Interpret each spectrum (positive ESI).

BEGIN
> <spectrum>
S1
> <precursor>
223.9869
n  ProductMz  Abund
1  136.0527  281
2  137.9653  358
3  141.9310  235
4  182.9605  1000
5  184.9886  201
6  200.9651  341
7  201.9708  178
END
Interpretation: Reads as inorganic or metal-containing ion. A better scan would help confirm this. Confidence 0.69. RT = 546 s

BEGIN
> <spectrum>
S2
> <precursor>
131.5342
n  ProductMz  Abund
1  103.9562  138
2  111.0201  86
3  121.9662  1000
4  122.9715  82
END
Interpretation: Reads as inorganic or metal-containing ion. Confidence 0.80. RT = 596 s

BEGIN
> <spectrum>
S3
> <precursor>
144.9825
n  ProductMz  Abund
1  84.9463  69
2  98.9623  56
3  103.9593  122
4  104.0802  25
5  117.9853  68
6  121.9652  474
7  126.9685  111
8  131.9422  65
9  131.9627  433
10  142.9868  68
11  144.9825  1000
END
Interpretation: Reads as inorganic or metal-containing ion. Confidence 0.80. RT = 580 s

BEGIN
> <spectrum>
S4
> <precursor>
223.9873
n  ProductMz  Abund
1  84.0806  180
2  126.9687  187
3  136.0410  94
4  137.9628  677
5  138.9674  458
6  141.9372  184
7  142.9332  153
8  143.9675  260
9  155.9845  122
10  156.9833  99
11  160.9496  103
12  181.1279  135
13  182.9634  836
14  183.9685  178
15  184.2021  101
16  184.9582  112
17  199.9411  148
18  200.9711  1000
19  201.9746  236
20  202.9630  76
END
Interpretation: Reads as inorganic or metal-containing ion. A better scan would help confirm this. Confidence 0.76. RT = 596 s

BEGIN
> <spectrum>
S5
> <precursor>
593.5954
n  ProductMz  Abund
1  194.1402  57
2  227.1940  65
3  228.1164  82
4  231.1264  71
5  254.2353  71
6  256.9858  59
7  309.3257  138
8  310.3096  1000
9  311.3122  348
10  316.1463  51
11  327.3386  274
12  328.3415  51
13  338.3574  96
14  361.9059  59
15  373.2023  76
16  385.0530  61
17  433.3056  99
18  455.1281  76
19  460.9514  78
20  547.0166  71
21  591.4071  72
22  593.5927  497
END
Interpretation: Tentative composition C38H77N2O2+. Confidence 0.58. RT = 559 s.
Candidates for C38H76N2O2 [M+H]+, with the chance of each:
  CCCCCCCCCCCCCCCCCC(=O)NCCNC(=O)CCCCCCCCCCCCCCCCC 0.44
  something else 0.56
Peak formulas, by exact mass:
  593.5927 precursor
  327.3386 C20H43N2O+
  310.3096 C20H40NO+
  309.3257 C20H41N2+

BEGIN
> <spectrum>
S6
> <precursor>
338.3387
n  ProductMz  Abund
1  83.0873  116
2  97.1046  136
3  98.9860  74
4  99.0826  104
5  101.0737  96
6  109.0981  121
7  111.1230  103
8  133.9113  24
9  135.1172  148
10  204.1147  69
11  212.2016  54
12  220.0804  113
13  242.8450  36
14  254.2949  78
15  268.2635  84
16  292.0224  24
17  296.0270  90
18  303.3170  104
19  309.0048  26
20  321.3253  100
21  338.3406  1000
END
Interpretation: Tentative composition C22H44NO+. A better scan would help confirm this. RT = 535 s

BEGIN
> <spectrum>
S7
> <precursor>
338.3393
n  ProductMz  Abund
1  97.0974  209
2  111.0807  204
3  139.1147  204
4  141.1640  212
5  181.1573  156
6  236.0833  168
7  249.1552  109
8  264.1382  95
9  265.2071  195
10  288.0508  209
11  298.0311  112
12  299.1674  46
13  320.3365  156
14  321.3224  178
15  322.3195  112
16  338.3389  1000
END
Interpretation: Tentative composition C22H44NO+. A better scan would help confirm this. RT = 569 s

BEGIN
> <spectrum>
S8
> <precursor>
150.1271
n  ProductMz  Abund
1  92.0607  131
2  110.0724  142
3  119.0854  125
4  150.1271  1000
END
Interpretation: Ion formula C10H16N+; adduct and structure open. Confidence 0.94. RT = 520 s.
Peak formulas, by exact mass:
  150.1271 precursor
  119.0854 C9H11+ (loss of CH5N)

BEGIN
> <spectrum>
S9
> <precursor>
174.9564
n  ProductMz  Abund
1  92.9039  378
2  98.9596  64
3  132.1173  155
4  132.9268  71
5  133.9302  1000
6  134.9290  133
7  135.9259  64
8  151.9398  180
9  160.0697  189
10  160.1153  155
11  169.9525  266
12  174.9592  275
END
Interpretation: Reads as inorganic or metal-containing ion. Confidence 0.80. RT = 585 s

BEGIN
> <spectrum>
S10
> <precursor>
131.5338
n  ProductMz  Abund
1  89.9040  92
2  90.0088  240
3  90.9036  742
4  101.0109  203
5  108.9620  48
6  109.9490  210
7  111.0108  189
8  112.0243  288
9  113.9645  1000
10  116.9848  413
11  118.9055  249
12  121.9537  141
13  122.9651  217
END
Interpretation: Reads as inorganic or metal-containing ion. A better scan would help confirm this. Confidence 0.78. RT = 601 s

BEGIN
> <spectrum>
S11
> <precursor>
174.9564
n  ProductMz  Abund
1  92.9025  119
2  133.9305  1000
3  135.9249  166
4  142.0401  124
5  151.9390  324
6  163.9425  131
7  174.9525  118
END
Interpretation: Reads as inorganic or metal-containing ion. Confidence 0.80. RT = 580 s

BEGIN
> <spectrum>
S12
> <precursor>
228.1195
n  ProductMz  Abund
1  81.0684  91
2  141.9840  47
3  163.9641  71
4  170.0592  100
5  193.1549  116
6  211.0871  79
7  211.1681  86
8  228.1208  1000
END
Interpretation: Ion formula C9H19NNaO4+; adduct and structure open. This ion alone may not settle the call. RT = 587 s

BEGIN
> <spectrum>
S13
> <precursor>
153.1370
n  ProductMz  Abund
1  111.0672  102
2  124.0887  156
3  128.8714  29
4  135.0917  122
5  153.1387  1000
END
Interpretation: Tentative composition C9H17N2+. A better scan would help confirm this. RT = 542 s

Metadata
Sample origin: Homo sapiens
Mass spectrometer: maXis
Study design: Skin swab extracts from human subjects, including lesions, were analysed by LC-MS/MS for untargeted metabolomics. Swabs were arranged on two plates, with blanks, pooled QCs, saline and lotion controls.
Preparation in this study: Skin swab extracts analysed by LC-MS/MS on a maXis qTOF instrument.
Material: skin swab extract
Dataset: skin swabs
